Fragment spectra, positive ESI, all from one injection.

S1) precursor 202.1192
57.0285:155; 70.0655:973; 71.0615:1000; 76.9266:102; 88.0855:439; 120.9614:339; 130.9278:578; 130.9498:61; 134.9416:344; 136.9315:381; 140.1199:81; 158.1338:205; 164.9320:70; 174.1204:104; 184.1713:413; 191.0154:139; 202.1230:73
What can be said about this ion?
[M+H]+ of C8H15N3O3, probably 2-Oxo-5-(3,3-dimethylguanidine-1-yl)pentanoic acid, CN(C)C(N)=NCCCC(=O)C(=O)O. Some main peaks are unassigned, so the spectrum may be mixed. Retention 160 s.

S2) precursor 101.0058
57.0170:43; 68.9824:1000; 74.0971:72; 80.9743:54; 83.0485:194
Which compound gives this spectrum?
Reads as inorganic or metal-containing ion. Retention 134 s.

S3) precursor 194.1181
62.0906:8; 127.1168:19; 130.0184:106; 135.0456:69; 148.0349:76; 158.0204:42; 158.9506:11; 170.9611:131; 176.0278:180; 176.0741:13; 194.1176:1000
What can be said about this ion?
Best ion formula, uncertain: C11H16NO2+. Retention 144 s.

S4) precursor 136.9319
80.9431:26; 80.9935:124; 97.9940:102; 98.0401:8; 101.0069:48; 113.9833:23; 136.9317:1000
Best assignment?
Reads as inorganic or metal-containing ion. A better scan would help confirm this. Retention 124 s.

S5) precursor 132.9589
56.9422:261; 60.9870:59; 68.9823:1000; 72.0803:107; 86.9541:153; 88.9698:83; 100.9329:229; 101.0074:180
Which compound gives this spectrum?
Reads as inorganic or metal-containing ion. Retention 159 s.

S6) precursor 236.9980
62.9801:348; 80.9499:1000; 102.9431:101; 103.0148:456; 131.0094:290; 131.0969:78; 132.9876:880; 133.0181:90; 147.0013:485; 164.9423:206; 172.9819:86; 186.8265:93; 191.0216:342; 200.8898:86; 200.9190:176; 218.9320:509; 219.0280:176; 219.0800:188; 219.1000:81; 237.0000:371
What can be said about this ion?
Reads as inorganic or metal-containing ion. A better scan would help confirm this. Retention 135 s.

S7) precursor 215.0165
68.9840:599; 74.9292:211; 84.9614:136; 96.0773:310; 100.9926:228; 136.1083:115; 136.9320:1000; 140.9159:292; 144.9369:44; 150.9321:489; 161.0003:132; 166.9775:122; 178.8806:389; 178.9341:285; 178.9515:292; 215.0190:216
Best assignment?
Best ion formula, uncertain: C6H8NaO7+. Another ion of the same compound would help confirm this. Some main peaks are unassigned, so the spectrum may be mixed. Retention 154 s.

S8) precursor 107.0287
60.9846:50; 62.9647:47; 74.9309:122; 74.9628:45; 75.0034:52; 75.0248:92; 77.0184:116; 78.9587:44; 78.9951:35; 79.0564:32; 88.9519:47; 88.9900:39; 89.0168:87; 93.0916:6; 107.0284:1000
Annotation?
Mass differences fit H2O to 89.0168, CH2O to 77.0184, CH4O to 75.0034. No confident formula. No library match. Retention 132 s.

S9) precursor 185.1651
58.0657:379 = C3H8N+; 74.9294:51; 81.0711:115 = C6H9+; 84.0822:99; 94.0646:76 = C6H8N+ (C4H13NO lost); 102.9461:69; 112.0757:1000 = C6H10NO+ (C4H11N lost); 120.9535:102; 122.9673:50; 123.1157:631; 136.9303:51; 136.9833:51; 139.9723:50; 166.9584:110; 166.9970:54; 167.9592:47; 168.1378:231 = C10H18NO+ (NH3 lost); 185.1666:518 = C10H21N2O+ (precursor)
What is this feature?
Composition C10H21N2O+; not identified further. A better scan would help confirm this. Retention 162 s.

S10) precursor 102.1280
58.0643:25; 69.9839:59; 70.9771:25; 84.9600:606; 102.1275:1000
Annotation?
Composition C6H16N+; not identified further. Retention 150 s.

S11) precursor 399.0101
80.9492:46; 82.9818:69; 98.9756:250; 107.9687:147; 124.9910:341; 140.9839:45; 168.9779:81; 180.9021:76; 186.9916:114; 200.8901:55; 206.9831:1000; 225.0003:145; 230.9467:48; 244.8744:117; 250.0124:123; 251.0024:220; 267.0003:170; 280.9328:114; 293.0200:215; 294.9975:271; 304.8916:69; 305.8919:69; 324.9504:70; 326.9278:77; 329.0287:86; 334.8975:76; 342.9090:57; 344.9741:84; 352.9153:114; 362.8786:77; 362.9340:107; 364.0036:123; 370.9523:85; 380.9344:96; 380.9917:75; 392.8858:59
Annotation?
Formula candidates: C8H17O14P2+ 0.43. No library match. Retention 144 s.

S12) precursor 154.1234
55.0543:467 = C4H7+ (C5H9NO lost); 59.0488:447 = C3H7O+ (C6H9N lost); 60.0451:164 = C2H6NO+ (C7H10 lost); 67.0527:130; 67.9742:38; 74.0583:51; 75.0004:57; 79.0548:315 = C6H7+ (C3H9NO lost); 81.0568:591; 81.0692:597 = C6H9+ (C3H7NO lost); 83.0482:48 = C5H7O+ (C4H9N lost); 84.9594:248; 90.9033:280; 91.0540:104 = C7H7+ (C2H9NO lost); 93.0682:139; 95.0845:153; 96.0817:223 = C6H10N+ (C3H6O lost); 107.0720:164 = C7H9N+•; 108.0792:168; 109.1001:85; 113.0924:89; 118.9216:271; 119.0826:49; 122.0979:687; 124.0708:96; 136.0448:62; 136.9303:372; 137.1210:54; 154.1228:1000 = C9H16NO+ (precursor)
What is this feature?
Composition C9H16NO+; not identified further. Retention 150 s.
Ranked candidates for C9H15NO [M+H]+: Pseudopelletierine, CN1C2CCCC1CC(=O)C2 (0.21) | 6-methoxy-2,3,5,6,7,7a-hexahydro-1H-indole, COC1CC=C2CCNC2C1 (0.07) | 2-hydroxy-3,3-dimethyl-2-azabicyclo[2.2.2]oct-5-ene, CC1(C)C2C=CC(CC2)N1O (0.06) | not listed (0.66)

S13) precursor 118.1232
58.0667:60; 59.0709:60; 85.9621:110; 86.0958:1000 = C5H12N+ (CH4O lost); 118.1214:402
Annotation?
Composition C6H16NO+; not identified further. A better scan would help confirm this. Retention 152 s.
Ranked candidates for C6H15NO [M+H]+: N,N-diethylethanamine oxide, CC[N+]([O-])(CC)CC (0.28) | not listed (0.72)

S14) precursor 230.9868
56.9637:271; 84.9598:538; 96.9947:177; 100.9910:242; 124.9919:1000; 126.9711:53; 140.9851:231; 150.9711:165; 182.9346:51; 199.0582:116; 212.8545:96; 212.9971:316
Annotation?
Reads as inorganic or metal-containing ion. A better scan would help confirm this. Retention 143 s.

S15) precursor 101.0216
55.0181:998 = C3H3O+ (CH2O2 lost); 68.9816:687; 73.0277:1000 = C3H5O2+ (CO lost); 82.9601:80; 101.0224:139 = C4H5O3+ (precursor)
Annotation?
Likely formula C4H4O3 ([M+H]+, ion C4H5O3+). Retention 164 s.

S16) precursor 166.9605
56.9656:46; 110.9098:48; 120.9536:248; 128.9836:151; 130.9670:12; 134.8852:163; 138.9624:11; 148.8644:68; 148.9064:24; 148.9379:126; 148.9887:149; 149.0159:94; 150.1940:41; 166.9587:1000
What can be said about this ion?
Reads as inorganic or metal-containing ion. A better scan would help confirm this. Retention 131 s.

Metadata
Species: Mus musculus
Acquired on: 6545 Q-TOF LC/MS
Extract: chloroform-methanol-water (1:3:1)
Material: bronchoalveolar lavage fluid
Treatment: LPS, no vesicle treatment
Latitude and longitude as deposited: 40.00 N, 83.02 W
Health: ARDS (acute respiratory distress syndrome)
Title: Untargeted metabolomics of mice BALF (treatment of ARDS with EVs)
Keywords: BALF, Mouse, ARDS, Lung inflammation, Extracellular vesicles
Accession: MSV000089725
